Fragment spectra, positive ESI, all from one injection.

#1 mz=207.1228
85.065; 63 C5H9O+
87.045; 70 C4H7O2+
91.055; 60 C7H7+
93.070; 41 C7H9+
99.044; 34
101.060; 72 C5H9O2+
103.076; 285 C5H11O2+
105.070; 109 C8H9+
107.086; 33
117.055; 33
117.070; 33
117.091; 97 C6H13O2+ (C3H6O3 lost)
119.050; 31
119.086; 77
121.065; 31
123.080; 32
127.076; 37
131.070; 1000 C6H11O3+ (C3H8O2 lost)
133.065; 73
133.101; 83
143.086; 47
147.044; 35
147.081; 86
147.117; 42
149.096; 34
161.060; 75
161.096; 146
161.133; 33
165.091; 38
179.070; 33
179.107; 31
189.018; 39
189.054; 133
189.088; 92
189.103; 52
189.140; 48
Annotation: Ion formula probably C9H19O5+. Elutes at 3.5 min.
Ranked candidates for C9H18O5 [M+H]+: 2-(2-hydroxypropoxy)propyl 2-hydroxypropanoate, CC(O)COC(C)COC(=O)C(C)O, p=13%; CC(O)COCC(C)OC(=O)C(C)O (in silico), p=5%; none of these, p=82%

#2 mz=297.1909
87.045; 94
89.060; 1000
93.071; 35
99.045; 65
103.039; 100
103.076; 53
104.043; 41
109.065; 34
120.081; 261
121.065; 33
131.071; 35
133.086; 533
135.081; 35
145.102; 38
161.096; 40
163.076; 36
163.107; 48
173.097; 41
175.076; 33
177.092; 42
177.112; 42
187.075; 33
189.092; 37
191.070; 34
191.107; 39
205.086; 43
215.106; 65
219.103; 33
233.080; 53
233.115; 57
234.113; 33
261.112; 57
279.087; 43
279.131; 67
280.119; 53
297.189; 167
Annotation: Ranked ion formulas (unconfirmed): C13H29O7+ (49% of fragment height). Top candidate: [M+H]+ of C13H28O7. If C13H29O7+: main product ions: 177.112 C8H17O4+, 133.086 C6H13O3+, 103.076 C5H11O2+, 103.039 C4H7O3+, 99.045 C5H7O2+, 89.060 C4H9O2+, 87.045 C4H7O2+. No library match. Elutes at 3.5 min.

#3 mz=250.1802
91.055; 512 C7H7+
158.118; 242 C8H16NO2+ (C7H8 lost)
204.102; 11
204.137; 12
232.061; 23
232.095; 22
232.133; 25
232.170; 11
250.180; 1000 C15H24NO2+ precursor
Annotation: Likely formula C15H24NO2 ([M]+, ion C15H24NO2+). Elutes at 3.5 min.
Ranked candidates: C[N+](C)(CCCCCC(=O)O)Cc1ccccc1 as [M]+ (in silico), p=21%; 8-(benzylamino)octanoic acid, O=C(O)CCCCCCCNCc1ccccc1 as [M+H]+, p=3%; none of these, p=76%

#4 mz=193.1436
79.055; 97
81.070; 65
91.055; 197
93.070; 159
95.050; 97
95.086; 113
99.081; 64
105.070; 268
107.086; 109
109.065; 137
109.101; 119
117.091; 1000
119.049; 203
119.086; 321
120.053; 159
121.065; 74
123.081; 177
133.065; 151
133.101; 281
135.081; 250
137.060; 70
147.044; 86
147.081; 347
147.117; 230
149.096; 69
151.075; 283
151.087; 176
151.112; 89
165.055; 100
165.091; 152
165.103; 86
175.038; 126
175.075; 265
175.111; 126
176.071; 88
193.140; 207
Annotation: Likely formula C9H20O4 ([M+H]+, ion C9H21O4+). Elutes at 3.5 min.

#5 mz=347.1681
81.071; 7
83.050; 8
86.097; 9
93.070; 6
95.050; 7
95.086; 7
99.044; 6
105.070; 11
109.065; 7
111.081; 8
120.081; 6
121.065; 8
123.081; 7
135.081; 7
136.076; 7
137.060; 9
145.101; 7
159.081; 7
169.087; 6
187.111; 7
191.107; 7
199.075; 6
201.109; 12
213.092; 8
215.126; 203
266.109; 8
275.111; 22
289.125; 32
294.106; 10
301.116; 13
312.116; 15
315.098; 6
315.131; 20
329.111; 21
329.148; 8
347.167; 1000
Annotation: Precursor loses C5H8O4 to 215.126. Low-mass fragments fit 105.070 C8H9+. Formula: undetermined. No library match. Elutes at 3.6 min.

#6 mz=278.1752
82.066; 9 C5H8N+
84.081; 39 C5H10N+
91.055; 12 C7H7+
97.065; 10 C6H9O+
100.076; 18 C5H10NO+
113.060; 8 C6H9O2+
115.076; 8 C6H11O2+
120.081; 9 C8H10N+
124.113; 8 C8H14N+
125.060; 12 C7H9O2+
126.092; 14 C7H12NO+
137.060; 11 C8H9O2+
147.081; 9 C10H11O+
148.112; 9 C10H14N+
160.112; 10 C11H14N+
177.075; 9
188.144; 21 C13H18N+ (C3H6O3 lost)
191.107; 9 C12H15O2+ (C4H9NO lost)
215.092; 8
218.082; 11
218.118; 9 C13H16NO2+ (C3H8O lost)
219.085; 15
232.098; 13
232.116; 12
232.135; 14 C14H18NO2+ (C2H6O lost)
232.170; 41 C15H22NO+ (CH2O2 lost)
234.113; 9 C13H16NO3+ (C3H8 lost)
234.149; 31 C14H20NO2+ (C2H4O lost)
236.128; 25 C13H18NO3+ (C3H6 lost)
242.154; 9 C16H20NO+ (2 H2O lost)
246.112; 9
260.056; 15
260.093; 21
260.129; 45
260.163; 42
278.176; 1000 C16H24NO3+ precursor
Annotation: Ion formula C16H24NO3+; adduct and structure open. Elutes at 3.6 min.

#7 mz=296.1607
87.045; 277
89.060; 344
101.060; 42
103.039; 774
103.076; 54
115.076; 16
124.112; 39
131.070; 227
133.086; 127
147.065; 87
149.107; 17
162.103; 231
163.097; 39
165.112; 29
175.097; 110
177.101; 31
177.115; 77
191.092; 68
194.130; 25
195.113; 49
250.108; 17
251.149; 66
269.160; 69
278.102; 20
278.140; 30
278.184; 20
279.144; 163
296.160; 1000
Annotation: Ranked ion formulas (unconfirmed): C14H22N3O4+ (73% of fragment height). Top candidate: [M+H]+ of C14H21N3O4. If C14H22N3O4+: peaks explained: 195.113 C10H15N2O2+, 175.097 C8H15O4+, 163.097 C7H15O4+, 162.103 C9H12N3+, 147.065 C6H11O4+, 131.070 C6H11O3+, 124.112 C8H14N+, 103.076 C5H11O2+, 103.039 C4H7O3+, 101.060 C5H9O2+, 87.045 C4H7O2+. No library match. Elutes at 3.6 min.

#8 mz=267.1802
75.045; 25
81.070; 43 C6H9+
87.045; 67 C4H7O2+
89.060; 1000 C4H9O2+
95.086; 20
97.065; 22
99.045; 26
99.081; 61 C6H11O+
103.076; 74 C5H11O2+
105.070; 23
107.071; 36
119.086; 27
121.102; 22
133.086; 656 C6H13O3+
135.044; 21
138.092; 21
143.107; 27
147.081; 25
147.101; 37
149.096; 20
151.097; 48 C6H15O4+
161.096; 35
175.076; 22
175.111; 23
189.091; 29
191.127; 26
203.071; 25
203.106; 46
204.138; 30
207.099; 24
221.079; 27
231.102; 24
231.139; 29
249.114; 34
249.160; 35
250.107; 26
Annotation: Likely formula C12H26O6 ([M+H]+, ion C12H27O6+). Elutes at 3.7 min.

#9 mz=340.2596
96.081; 247 C6H10N+
113.108; 116 C6H13N2+
114.092; 239 C6H12NO+
209.165; 531 C12H21N2O+
226.191; 67 C12H24N3O+
227.175; 220 C12H23N2O2+
228.159; 20
322.249; 1000 C18H32N3O2+ (H2O lost)
340.259; 787 C18H34N3O3+ precursor
Annotation: Likely O=C1CCCCCNC(=O)CCCCCNC(=O)CCCCCN1 (C18H33N3O3, [M+H]+). Elutes at 3.7 min.
Ranked candidates for C18H33N3O3 [M+H]+: O=C1CCCCCNC(=O)CCCCCNC(=O)CCCCCN1, p=75%; none of these, p=25%

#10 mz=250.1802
91.055; 558 C7H7+
102.055; 25 C4H8NO2+
158.118; 258 C8H16NO2+ (C7H8 lost)
204.102; 16
232.097; 38
232.133; 20
250.180; 1000 C15H24NO2+ precursor
Annotation: Likely formula C15H24NO2 ([M]+, ion C15H24NO2+). Elutes at 3.7 min.
Ranked candidates: C[N+](C)(CCCCCC(=O)O)Cc1ccccc1 as [M]+ (in silico), p=21%; 8-(benzylamino)octanoic acid, O=C(O)CCCCCCCNCc1ccccc1 as [M+H]+, p=3%; none of these, p=76%

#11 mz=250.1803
91.055; 385 C7H7+
95.086; 8
102.055; 193 C4H8NO2+
103.076; 13
107.086; 13
115.076; 9
116.071; 12
131.070; 62
147.045; 8
158.060; 9
158.118; 167 C8H16NO2+ (C7H8 lost)
159.102; 8
168.102; 26 C9H14NO2+ (C6H10 lost)
176.107; 10
190.050; 10
190.085; 16
190.123; 11
197.117; 10
204.066; 17
204.101; 25
204.139; 13
232.006; 10
232.061; 21
232.097; 57
232.133; 35
232.170; 21 C15H22NO+ (H2O lost)
250.180; 1000 C15H24NO2+ precursor
Annotation: Tentatively 6-(1-phenylpropan-2-ylamino)hexanoic acid, CC(Cc1ccccc1)NCCCCCC(=O)O (C15H23NO2, [M+H]+). Elutes at 3.8 min.
Ranked candidates for C15H23NO2 [M+H]+: 6-(1-phenylpropan-2-ylamino)hexanoic acid, CC(Cc1ccccc1)NCCCCCC(=O)O, p=52%; 4-methyl-2-(1-phenylpropan-2-ylamino)pentanoic acid, CC(C)CC(NC(C)Cc1ccccc1)C(=O)O, p=5%; none of these, p=43%

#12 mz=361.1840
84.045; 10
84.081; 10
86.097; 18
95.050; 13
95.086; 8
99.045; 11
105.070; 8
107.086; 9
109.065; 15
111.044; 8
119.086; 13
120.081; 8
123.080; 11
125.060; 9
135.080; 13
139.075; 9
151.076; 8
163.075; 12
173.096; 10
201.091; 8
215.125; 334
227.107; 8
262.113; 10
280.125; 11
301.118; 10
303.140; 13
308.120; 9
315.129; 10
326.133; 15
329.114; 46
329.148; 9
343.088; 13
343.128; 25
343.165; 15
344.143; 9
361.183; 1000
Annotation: Precursor loses C6H10O4 to 215.125. Low-mass fragments fit 86.097 C5H12N+. Formula: undetermined. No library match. Elutes at 3.8 min.

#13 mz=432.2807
87.045; 61 C4H7O2+
89.060; 1000 C4H9O2+
133.086; 716 C6H13O3+
177.112; 177 C8H17O4+
221.138; 34
283.175; 20
327.202; 24
379.138; 22
415.254; 179 C18H39O10+ (NH3 lost)
Annotation: Likely Nonaethylene glycol, OCCOCCOCCOCCOCCOCCOCCOCCOCCO (C18H38O10, [M+NH4]+). Class: Organooxygen compounds. Elutes at 3.9 min.
Ranked candidates for C18H38O10 [M+NH4]+: Nonaethylene glycol, OCCOCCOCCOCCOCCOCCOCCOCCOCCO, p=88%; none of these, p=12%

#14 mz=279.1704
86.097; 1000 C5H12N+
95.050; 25
99.045; 21
120.081; 124 C8H10N+
131.086; 26
145.102; 30
159.081; 23
159.117; 20
166.086; 76 C9H12NO2+
173.097; 32
174.091; 23
184.076; 41 C12H10NO+ (C3H13NO2 lost)
187.112; 25
197.136; 30
202.086; 177 C12H12NO2+ (C3H11NO lost)
215.107; 51 C14H15O2+ (CH8N2O lost)
219.060; 21
219.102; 23
220.097; 224 C12H14NO3+ (C3H9N lost)
233.079; 28
233.118; 30
243.102; 23
261.039; 22
261.081; 20
261.118; 41
262.108; 24
279.174; 272 C15H23N2O3+ precursor
Annotation: Likely formula C15H22N2O3 ([M+H]+, ion C15H23N2O3+). Elutes at 4.0 min.

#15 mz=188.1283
79.055; 122 C6H7+
81.071; 37
83.050; 25
83.086; 214 C6H11+
84.045; 45 C4H6NO+
86.061; 33
93.070; 85 C7H9+ (C2H9NO3 lost)
97.102; 320 C7H13+ (C2H5NO3 lost)
100.076; 21
100.113; 31
107.086; 443 C8H11+ (CH7NO3 lost)
109.102; 39
111.081; 237 C7H11O+ (C2H7NO2 lost)
124.112; 179 C8H14N+ (CH2O2 + H2O lost)
125.096; 588 C8H13O+ (CH5NO2 lost)
126.055; 28
128.071; 33
135.081; 283 C9H11O+ (2 H2O + NH3 lost)
142.123; 216 C8H16NO+ (CH2O2 lost)
152.107; 166 C9H14NO+ (2 H2O lost)
153.091; 329 C9H13O2+ (H2O + NH3 lost)
161.071; 76
170.060; 61
170.118; 1000 C9H16NO2+ (H2O lost)
171.102; 92 C9H15O3+ (NH3 lost)
Annotation: Tentatively 9-amino-9-oxononanoic acid, NC(=O)CCCCCCCC(=O)O (C9H17NO3, [M+H]+). Elutes at 4.1 min.
Ranked candidates for C9H17NO3 [M+H]+: 9-amino-9-oxononanoic acid, NC(=O)CCCCCCCC(=O)O, p=53%; 8-amino-7-oxononanoic acid, CC(N)C(=O)CCCCCC(=O)O, p=7%; 8-amino-2-methyl-8-oxooctanoic acid, CC(CCCCCC(N)=O)C(=O)O, p=5%; none of these, p=35%

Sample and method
Source given for the study: environmental samples
Acquired on: Q Exactive
Preparation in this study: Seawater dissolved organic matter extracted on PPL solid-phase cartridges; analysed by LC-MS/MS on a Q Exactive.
Sample metadata: material: seawater dissolved organic matter (PPL extract); setting: coastal survey (SMART); extract: PPL solid phase extraction
Study: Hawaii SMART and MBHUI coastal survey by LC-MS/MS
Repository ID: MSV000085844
